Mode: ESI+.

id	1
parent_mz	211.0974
* 204.9663=8
* 195.9718=8
* 193.9268=7
* 187.0248=4
* 186.9346=6
* 178.9995=6
* 170.9119=4
* 151.0330=5
* 150.0589=12
* 149.0961=10 "C10H13O+ loss of CH2O3"
* 149.0594=100 "C9H9O2+ loss of C2H6O2"
* 149.0364=5
* 125.9949=4
* 107.0681=6
* 105.0331=28 "C7H5O+ benzoyl"
* 97.9500=8
* 95.0496=7 "C6H7O+"
* 94.0701=6
Call: Likely 2-(2-Hydroxyethoxy)ethyl benzoate, O=C(OCCOCCO)c1ccccc1 (C11H14O4, [M+H]+). Likely class: Benzene and substituted derivatives. This scan alone may not settle the call. It comes off at 12.5 min.
Possible structures for C11H14O4 [M+H]+ (probability): 2-(2-Hydroxyethoxy)ethyl benzoate, O=C(OCCOCCO)c1ccccc1 0.75; other 0.25

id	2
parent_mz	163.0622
* 139.9822=10
* 116.9678=7
* 114.0508=19
* 105.0319=100 "C5H3N3+•"
* 97.9677=8
* 84.9576=10
Call: Ion C7H7N4O+, likely [M+H]+ of C7H6N4O; structure open. This scan alone may not settle the call. It comes off at 12.6 min.

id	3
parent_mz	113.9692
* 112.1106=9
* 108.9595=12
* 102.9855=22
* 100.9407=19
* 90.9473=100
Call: Reads as inorganic or metal-containing ion. It comes off at 12.7 min.

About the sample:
Species: Homo sapiens
Acquired on: maXis
Run details: material: feces
Project: Danone fermentation study
MassIVE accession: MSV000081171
